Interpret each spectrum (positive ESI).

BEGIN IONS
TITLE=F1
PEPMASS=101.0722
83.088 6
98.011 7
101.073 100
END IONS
Ion formula probably C4H9N2O+. This scan alone may not settle the call. Eluted at 773 s.

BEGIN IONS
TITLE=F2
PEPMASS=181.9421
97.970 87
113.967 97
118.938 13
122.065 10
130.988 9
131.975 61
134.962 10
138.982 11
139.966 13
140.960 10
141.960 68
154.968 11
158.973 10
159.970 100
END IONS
Reads as inorganic or metal-containing ion. Eluted at 899 s.

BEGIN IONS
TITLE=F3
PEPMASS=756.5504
86.097 4
125.001 4
146.983 11
184.075 100
185.081 4
551.508 5 C35H67O4+
573.483 4
697.476 8
754.027 5
754.508 6
755.010 4
756.552 32 C42H79NO8P+ (precursor)
END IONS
Likely formula C42H78NO8P ([M+H]+, ion C42H79NO8P+). Class: Glycerophospholipids. This scan alone may not settle the call. Eluted at 835 s.

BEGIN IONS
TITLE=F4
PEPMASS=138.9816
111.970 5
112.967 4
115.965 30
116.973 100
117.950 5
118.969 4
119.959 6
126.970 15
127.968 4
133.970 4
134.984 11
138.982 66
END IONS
Reads as inorganic or metal-containing ion. Eluted at 882 s.

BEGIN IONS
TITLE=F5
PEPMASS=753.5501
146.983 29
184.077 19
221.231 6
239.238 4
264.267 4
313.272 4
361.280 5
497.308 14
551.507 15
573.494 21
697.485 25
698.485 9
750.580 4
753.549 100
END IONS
Losses from the precursor: C6H12O6 to 573.494. Eluted at 754 s.

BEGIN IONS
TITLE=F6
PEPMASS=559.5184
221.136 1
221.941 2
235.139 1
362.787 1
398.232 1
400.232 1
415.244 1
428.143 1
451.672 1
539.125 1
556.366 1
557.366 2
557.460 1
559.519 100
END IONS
Ion formula probably C34H68N2NaO2+. Another ion of the same compound would help confirm this. Eluted at 781 s.

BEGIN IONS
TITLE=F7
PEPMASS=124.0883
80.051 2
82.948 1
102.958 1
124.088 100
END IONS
Ion formula probably C6H10N3+. This scan alone may not settle the call. Eluted at 829 s.

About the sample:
Organism or sample type: Mus musculus
Acquired on: maXis
Sample metadata: material: brain; treatment: poly I:C, Streptococcus
Project: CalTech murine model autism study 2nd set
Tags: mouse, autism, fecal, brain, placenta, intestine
